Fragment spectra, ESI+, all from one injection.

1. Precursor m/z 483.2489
313.2744,100 C19H37O3+
483.2480,20 C23H41NaO7P+ precursor
314.2802,17
148.9989,11
155.0116,9
335.2603,8
95.0864,5 C7H11+
173.0186,3
357.2444,3
123.1183,3
375.2501,3
98.9857,2
Assignment: Tentatively CCC=CCC=CCC=CCCCCCCCC(=O)OCC(O)COP(=O)(O)OCC or a related isomer (C23H41O7P, [M+Na]+). Class: Glycerophospholipids. A better scan would help confirm this. Retention 7.1 min.
Ranked candidates for C23H41O7P [M+Na]+: CCC=CCC=CCC=CCCCCCCCC(=O)OCC(O)COP(=O)(O)OCC: 39%; something else: 61%

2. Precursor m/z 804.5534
184.0745,100
804.5533,91
621.4869,70
745.4807,65 C41H71NaO8P+ (loss of C3H9N)
146.9813,59 C2H5NaO4P+
622.4908,32
746.4850,31
599.5082,26 C42H65NO+•
502.3345,15
600.5102,14
86.0967,12 C5H12N+
503.3348,9
185.0753,8
747.4860,8
164.9923,8 C2H7NaO5P+
784.5914,8
263.2401,7
147.9848,7
465.2431,6
802.5486,6
623.4946,6
619.4750,6 C41H63O4+
Assignment: Ion formula C44H80NNaO8P+; adduct and structure open. Class: Glycerophospholipids. Retention 7.5 min.

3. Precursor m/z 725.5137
599.5047,100 C39H67O4+
600.5093,46
184.0728,16 C9H12O4+•
601.5111,13
337.2746,13 C21H37O3+
263.2357,11
183.0408,6
123.1188,5
95.0850,4 C7H11+
264.2452,4
109.1028,4
551.5064,3
81.0693,3
135.1168,3
155.0074,3
133.1000,3
161.1329,3
319.2663,2
211.1314,2
147.1154,2
245.2272,2
149.1316,2
335.2580,2
602.5139,2
148.9952,2
338.2796,2
Assignment: Likely formula C41H73O8P ([M+H]+, ion C41H74O8P+). Retention 7.6 min.
Ranked candidates for C41H73O8P [M+H]+: CCCCCC=CCC=CCCCCCCCC(=O)OCC(COP(=O)(O)OCC)OC(=O)CCCCCCCC=CCC=CCCCCC: 30%; CCC=CCC=CCC=CCCCCCCCCCC(=O)OC(COC(=O)CCCCCCCC=CCCCCCC)COP(=O)(O)OCC: 9%; something else: 61%

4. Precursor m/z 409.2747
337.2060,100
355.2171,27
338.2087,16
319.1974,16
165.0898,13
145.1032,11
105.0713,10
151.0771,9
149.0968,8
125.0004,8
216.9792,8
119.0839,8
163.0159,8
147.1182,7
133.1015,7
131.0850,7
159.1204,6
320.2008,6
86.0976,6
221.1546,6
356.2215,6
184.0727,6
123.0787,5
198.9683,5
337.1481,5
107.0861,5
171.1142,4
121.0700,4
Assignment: Fragments with one fitting formula: 149.0968 C10H13O+, 133.1015 C10H13+, 131.0850 C10H11+. Retention 7.7 min.

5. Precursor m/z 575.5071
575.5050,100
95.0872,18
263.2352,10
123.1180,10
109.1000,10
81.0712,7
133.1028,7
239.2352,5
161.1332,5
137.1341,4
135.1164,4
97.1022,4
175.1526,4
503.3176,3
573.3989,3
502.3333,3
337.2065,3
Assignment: Fragments with one fitting formula: 161.1332 C12H17+, 135.1164 C10H15+. Retention 7.7 min.

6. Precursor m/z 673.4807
575.5057,100 C37H67O4+ (loss of H3PO4)
576.5082,41
184.0738,15 C9H12O4+•
239.2412,10
313.2773,10
577.5172,10 C37H69O4+ (loss of HO4P)
155.0094,10
263.2374,6 C18H31O+
337.2732,6 C21H37O3+
109.1013,6 C8H13+
95.0874,6
574.4906,5
237.1875,4
264.2389,4
270.3137,3
245.2246,3
Assignment: Tentative composition C37H70O8P+. This spectrum alone may not be enough to confirm it. Retention 7.9 min.

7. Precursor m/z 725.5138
599.5059,100 C39H67O4+
600.5090,54
337.2735,13 C21H37O3+
601.5135,11
184.0744,9
263.2379,9 C18H31O+
183.0423,9 C5H12O5P+
95.0866,6
123.1176,6 C9H15+
338.2769,4
137.1324,3
81.0714,3
722.4165,3
264.2428,3
587.5019,3
121.1014,3
109.1003,2
319.2674,2
723.4301,2
147.1185,2
149.1291,2
551.5035,2
245.2290,2
588.5184,2
Assignment: Likely formula C41H73O8P ([M+H]+, ion C41H74O8P+). Retention 8.2 min.
Ranked candidates for C41H73O8P [M+H]+: CCCCCC=CCC=CCCCCCCCC(=O)OCC(COP(=O)(O)OCC)OC(=O)CCCCCCCC=CCC=CCCCCC: 30%; CCC=CCC=CCC=CCCCCCCCCCC(=O)OC(COC(=O)CCCCCCCC=CCCCCCC)COP(=O)(O)OCC: 9%; something else: 61%

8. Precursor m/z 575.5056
575.5066,100 C37H67O4+ precursor
239.2387,13
109.1016,11 C8H13+
123.1174,11 C9H15+
263.2376,10 C18H31O+
95.0863,9 C7H11+
81.0705,7 C6H9+
137.1334,6 C10H17+
93.0701,5 C7H9+
121.1025,5
161.1307,5
133.1012,4 C10H13+
149.1317,4 C11H17+
83.0863,4 C6H11+
107.0881,4
97.1037,4
79.0546,3 C6H7+
153.1286,3
135.1173,2 C10H15+
193.1594,2 C13H21O+
245.2258,2 C18H29+
71.0879,2
163.1492,2 C12H19+
337.2065,2
502.3323,2
240.2385,2
111.1225,2
151.1507,2
Assignment: Ion formula C37H67O4+; adduct and structure open. Class: Glycerolipids. Retention 8.2 min.

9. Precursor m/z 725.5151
599.5056,100 C39H67O4+
600.5095,46
184.0741,11 C9H12O4+•
337.2742,10 C21H37O3+
263.2378,10 C18H31O+
601.5122,10
183.0410,7 C5H12O5P+
95.0859,4 C7H11+
109.1014,4 C8H13+
123.1168,4
81.0705,3
338.2768,3
155.0115,3
137.1343,3
245.2296,2
133.1012,2
121.1028,2
175.1480,2
107.0853,2
93.0718,2
201.0566,2
264.2428,2
Assignment: Likely formula C41H73O8P ([M+H]+, ion C41H74O8P+). Retention 8.7 min.
Ranked candidates for C41H73O8P [M+H]+: CCCCCC=CCC=CCCCCCCCC(=O)OCC(COP(=O)(O)OCC)OC(=O)CCCCCCCC=CCC=CCCCCC: 30%; CCC=CCC=CCC=CCCCCCCCCCC(=O)OC(COC(=O)CCCCCCCC=CCCCCCC)COP(=O)(O)OCC: 9%; something else: 61%

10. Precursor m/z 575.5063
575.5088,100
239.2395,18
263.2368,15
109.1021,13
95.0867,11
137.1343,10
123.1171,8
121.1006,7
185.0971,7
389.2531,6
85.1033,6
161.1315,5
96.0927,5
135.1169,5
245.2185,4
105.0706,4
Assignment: Fragments with one fitting formula: 135.1169 C10H15+, 123.1171 C9H15+, 121.1006 C9H13+, 105.0706 C8H9+. Retention 8.8 min.

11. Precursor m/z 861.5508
601.5216,100 C39H69O4+
602.5239,49
283.0185,24
603.5285,11
858.5219,11
262.0527,6
265.2541,5
284.0211,5
575.5088,4
576.5051,4
337.2756,3
599.5101,3
339.2880,3
184.0732,3
263.2365,3
95.0865,3
857.5076,2
859.5387,2
245.2270,2
Assignment: Likely formula C45H81O13P ([M+H]+, ion C45H82O13P+). Retention 8.8 min.

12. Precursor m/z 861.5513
601.5204,100 C39H69O4+
602.5248,47
283.0195,21
603.5267,9
262.0525,5
858.5217,5
263.2380,4 C18H31O+
265.2556,4
284.0235,3
339.2896,3
95.0878,3
576.5054,3
575.5054,2
859.5323,2
Assignment: Likely formula C45H81O13P ([M+H]+, ion C45H82O13P+). Retention 8.9 min.

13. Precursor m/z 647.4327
521.4214,100 C32H57O5+
522.4250,43
149.1311,12
337.2769,11
241.1804,11 C14H25O3+
523.4365,8 C32H59O5+
167.1423,7 C11H19O+
263.2377,7 C18H31O+
183.0425,5 C5H12O5P+
137.1327,4 C10H17+
95.0858,4
115.0779,4
Assignment: Likely formula C34H63O9P ([M+H]+, ion C34H64O9P+). Retention 8.9 min.
Ranked candidates for C34H63O9P [M+H]+: CCCCCC=CCC=CCCCCCCCC(=O)OC(COC(=O)CCCCCCCCCCO)COP(=O)(O)OCC (in silico): 11%; CCCCCC=CCC=CCCCCCCCC(=O)OCC(COP(=O)(O)OCC)OC(=O)CCCCCCCCCCO (in silico): 5%; something else: 84%

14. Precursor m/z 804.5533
804.5546,100 C44H80NNaO8P+ precursor
146.9820,80 C2H5NaO4P+
621.4882,75
745.4804,61 C41H71NaO8P+ (loss of C3H9N)
184.0740,52
599.5046,33 C39H67O4+
622.4908,31
746.4841,31 C41H72NaO8P+•
600.5104,12
747.4871,10
802.5991,9
86.0972,7 C5H12N+
164.9924,7 C2H7NaO5P+
623.4928,6
465.2381,6 C23H39NaO6P+
502.3289,5
185.0724,4
263.2368,4 C18H31O+
624.4980,3
601.5115,3
524.3132,2
748.4912,2
Assignment: A weak lead: PC 36:4, C44H80NO8P, [M+Na]+. Retention 9.0 min.

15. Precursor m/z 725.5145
599.5054,100 C39H67O4+
600.5092,43
337.2744,18 C21H37O3+
601.5131,11
263.2383,10
183.0450,8 C12H7O2+
184.0724,8
109.1011,4
135.1177,3
123.1184,3
95.0870,3
339.2872,3
575.5099,3
97.1017,3
137.1326,3
245.2243,3
338.2793,2
319.2589,2
147.1161,2
Assignment: Likely formula C41H73O8P ([M+H]+, ion C41H74O8P+). Retention 9.2 min.
Ranked candidates for C41H73O8P [M+H]+: CCCCCC=CCC=CCCCCCCCC(=O)OCC(COP(=O)(O)OCC)OC(=O)CCCCCCCC=CCC=CCCCCC: 30%; CCC=CCC=CCC=CCCCCCCCCCC(=O)OC(COC(=O)CCCCCCCC=CCCCCCC)COP(=O)(O)OCC: 9%; something else: 61%

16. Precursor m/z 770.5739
184.0742,100 C5H15NO4P+
770.5733,12 C43H81NO8P+ precursor
627.5374,11 C41H71O4+
185.0773,6
628.5410,4
Assignment: Tentative composition C43H81NO8P+. Class: Glycerophospholipids. Retention 9.2 min.

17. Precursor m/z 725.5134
599.5065,100 C39H67O4+
600.5089,39
337.2762,16
575.5077,13
263.2381,11 C18H31O+
184.0737,9
601.5137,8
183.0416,7 C5H12O5P+
245.2275,5 C18H29+
339.2887,4 C21H39O3+
95.0860,4 C7H11+
123.1160,3
109.1034,3
137.1340,3
133.1018,3
146.9829,2
338.2819,2
151.1480,2
175.1485,2
Assignment: Likely formula C41H73O8P ([M+H]+, ion C41H74O8P+). Retention 9.2 min.
Ranked candidates for C41H73O8P [M+H]+: CCCCCC=CCC=CCCCCCCCC(=O)OCC(COP(=O)(O)OCC)OC(=O)CCCCCCCC=CCC=CCCCCC: 30%; CCC=CCC=CCC=CCCCCCCCCCC(=O)OC(COC(=O)CCCCCCCC=CCCCCCC)COP(=O)(O)OCC: 9%; something else: 61%

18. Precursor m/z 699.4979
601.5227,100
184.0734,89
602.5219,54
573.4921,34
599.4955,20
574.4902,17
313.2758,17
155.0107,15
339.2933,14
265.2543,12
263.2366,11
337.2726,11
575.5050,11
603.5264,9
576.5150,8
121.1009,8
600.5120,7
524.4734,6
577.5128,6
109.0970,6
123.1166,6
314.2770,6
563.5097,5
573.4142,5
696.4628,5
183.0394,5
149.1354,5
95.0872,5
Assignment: Mass differences fit H3PO4 to 601.5227. Fragments with one fitting formula: 123.1166 C9H15+, 121.1009 C9H13+. Retention 9.3 min.

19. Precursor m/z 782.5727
184.0742,100 C5H15NO4P+
780.5544,14
782.5715,11 C44H81NO8P+ precursor
146.9823,10
721.4818,9
597.4885,8
185.0774,6
575.5070,4
722.4847,4
598.4919,4
Assignment: Tentative composition C44H81NO8P+. Retention 9.4 min.

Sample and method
Source given for the study: food metagenome
MS platform: maXis
Sample: method: dilution 1x; material: Garden nasturtium leaf
Title: GFOP - subsets - Qemistree
Keywords: food, global foodomics
